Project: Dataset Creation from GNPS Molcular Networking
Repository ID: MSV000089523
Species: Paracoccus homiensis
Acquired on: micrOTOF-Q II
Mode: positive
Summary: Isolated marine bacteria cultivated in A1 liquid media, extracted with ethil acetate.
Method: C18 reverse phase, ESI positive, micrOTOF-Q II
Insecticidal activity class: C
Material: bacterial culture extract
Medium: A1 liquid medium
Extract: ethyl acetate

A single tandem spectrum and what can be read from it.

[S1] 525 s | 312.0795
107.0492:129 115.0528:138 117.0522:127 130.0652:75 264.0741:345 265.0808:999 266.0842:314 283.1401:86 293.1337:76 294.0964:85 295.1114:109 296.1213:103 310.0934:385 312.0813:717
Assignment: Neutral losses: CH4S to 264.0741. By mass alone: 130.0652 C9H8N+, 107.0492 C7H7O+.
